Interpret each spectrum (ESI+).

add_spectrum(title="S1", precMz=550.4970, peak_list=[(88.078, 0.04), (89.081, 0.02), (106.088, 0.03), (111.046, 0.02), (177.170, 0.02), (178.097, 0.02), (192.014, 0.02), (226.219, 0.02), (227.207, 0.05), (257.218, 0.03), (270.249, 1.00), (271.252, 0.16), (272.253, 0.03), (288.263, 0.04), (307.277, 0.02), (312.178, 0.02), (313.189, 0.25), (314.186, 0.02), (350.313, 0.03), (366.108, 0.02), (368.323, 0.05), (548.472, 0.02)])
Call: Tentative formulas, best first: C31H69NO4P+ (45% of fragment height). Retention time: 10.0 min.

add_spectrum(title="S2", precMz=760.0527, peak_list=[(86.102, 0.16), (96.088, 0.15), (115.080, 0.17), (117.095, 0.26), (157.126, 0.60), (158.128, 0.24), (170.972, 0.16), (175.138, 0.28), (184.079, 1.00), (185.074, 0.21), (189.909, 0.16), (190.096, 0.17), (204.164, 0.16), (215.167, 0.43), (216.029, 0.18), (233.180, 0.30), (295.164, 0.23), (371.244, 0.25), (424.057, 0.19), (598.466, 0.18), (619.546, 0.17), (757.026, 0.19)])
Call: Unassigned. Retention time: 10.1 min.

add_spectrum(title="S3", precMz=786.5966, peak_list=[(87.044, 0.16, "C4H7O2+"), (99.081, 0.18, "C6H11O+"), (102.106, 0.15), (108.087, 0.25), (115.078, 0.26), (117.093, 0.20), (157.127, 0.97), (158.134, 0.18), (175.142, 0.21), (176.141, 0.15, "C12H18N+"), (184.077, 1.00, "C12H10NO+"), (203.132, 0.18), (215.171, 0.23), (233.183, 0.25), (273.209, 0.25), (274.226, 0.21), (291.232, 0.14, "C19H31O2+"), (371.248, 0.20), (429.292, 0.23), (559.445, 0.15, "C32H64O5P+"), (763.524, 0.14), (786.606, 0.14, "precursor")])
Call: Tentative composition C44H85NO8P+. Confidence 0.66. Retention time: 10.3 min.

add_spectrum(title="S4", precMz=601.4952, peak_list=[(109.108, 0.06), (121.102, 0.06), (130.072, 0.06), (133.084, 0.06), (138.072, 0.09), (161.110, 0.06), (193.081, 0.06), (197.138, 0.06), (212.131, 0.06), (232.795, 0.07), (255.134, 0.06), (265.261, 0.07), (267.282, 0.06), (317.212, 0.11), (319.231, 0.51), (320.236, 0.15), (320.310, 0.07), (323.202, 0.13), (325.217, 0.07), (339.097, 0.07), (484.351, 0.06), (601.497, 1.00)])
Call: Low-mass fragments fit 121.102 C9H13+. Retention time: 10.3 min.

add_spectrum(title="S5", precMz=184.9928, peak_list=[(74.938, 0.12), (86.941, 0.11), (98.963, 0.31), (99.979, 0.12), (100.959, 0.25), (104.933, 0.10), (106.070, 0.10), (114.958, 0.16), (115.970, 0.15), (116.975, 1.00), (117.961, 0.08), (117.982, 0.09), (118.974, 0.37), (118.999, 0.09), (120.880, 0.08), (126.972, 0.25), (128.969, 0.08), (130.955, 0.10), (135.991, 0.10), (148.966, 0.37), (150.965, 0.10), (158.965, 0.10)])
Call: Likely inorganic or metal-containing ion. Confidence 0.80. Retention time: 11.1 min.

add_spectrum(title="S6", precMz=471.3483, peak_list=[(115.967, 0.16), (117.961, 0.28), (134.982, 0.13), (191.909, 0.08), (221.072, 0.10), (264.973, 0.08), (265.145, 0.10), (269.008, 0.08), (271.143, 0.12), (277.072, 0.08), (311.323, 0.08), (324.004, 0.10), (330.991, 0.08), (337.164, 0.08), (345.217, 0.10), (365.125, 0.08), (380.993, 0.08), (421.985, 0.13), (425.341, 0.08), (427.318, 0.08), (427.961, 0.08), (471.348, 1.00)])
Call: Neutral losses: CH2O2 to 425.341. Retention time: 12.0 min.

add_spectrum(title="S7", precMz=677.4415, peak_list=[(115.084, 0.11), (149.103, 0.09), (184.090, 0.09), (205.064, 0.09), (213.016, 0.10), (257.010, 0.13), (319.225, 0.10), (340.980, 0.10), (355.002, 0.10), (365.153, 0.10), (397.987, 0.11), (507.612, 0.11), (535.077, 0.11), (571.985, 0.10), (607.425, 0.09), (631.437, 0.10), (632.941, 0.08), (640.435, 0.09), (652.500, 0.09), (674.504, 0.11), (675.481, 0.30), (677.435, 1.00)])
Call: Neutral losses: CH2O2 to 631.437. Retention time: 12.4 min.

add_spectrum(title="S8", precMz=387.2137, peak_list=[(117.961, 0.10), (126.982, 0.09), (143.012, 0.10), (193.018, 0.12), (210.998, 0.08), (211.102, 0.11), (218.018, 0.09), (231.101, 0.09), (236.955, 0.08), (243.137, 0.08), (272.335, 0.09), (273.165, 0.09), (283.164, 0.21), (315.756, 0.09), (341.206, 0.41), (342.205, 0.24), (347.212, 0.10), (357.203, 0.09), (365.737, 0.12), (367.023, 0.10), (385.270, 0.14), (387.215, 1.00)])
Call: Neutral losses: CH2O to 357.203, CH2O2 to 341.206. Retention time: 12.6 min.

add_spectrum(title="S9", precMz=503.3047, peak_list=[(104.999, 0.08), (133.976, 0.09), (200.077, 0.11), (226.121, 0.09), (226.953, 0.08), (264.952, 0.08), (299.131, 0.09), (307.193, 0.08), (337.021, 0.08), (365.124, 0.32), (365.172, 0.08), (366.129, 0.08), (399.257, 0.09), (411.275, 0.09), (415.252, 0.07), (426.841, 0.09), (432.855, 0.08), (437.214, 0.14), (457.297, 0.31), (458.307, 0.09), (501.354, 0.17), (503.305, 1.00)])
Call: Neutral losses: CH2O2 to 457.297. Retention time: 13.8 min.

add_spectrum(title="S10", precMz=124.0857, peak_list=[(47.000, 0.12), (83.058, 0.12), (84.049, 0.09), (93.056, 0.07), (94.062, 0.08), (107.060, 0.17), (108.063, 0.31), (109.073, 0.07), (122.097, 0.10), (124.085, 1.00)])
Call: Ion formula C6H10N3+; adduct and structure open. This scan alone may not settle the call. Retention time: 14.0 min.

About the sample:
Sample origin: Homo sapiens
MS platform: maXis
Preparation in this study: Breast milk extracted with methanol or ethanol at 50% or 80%; C18 RP-UHPLC on Bruker maXis Impact, positive-mode LC-MS/MS.
Method: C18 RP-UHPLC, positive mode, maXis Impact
Extract: 80% ethanol
Material: breast milk
Project: Breast Milk metabolomics - Solvent Screen - take 2
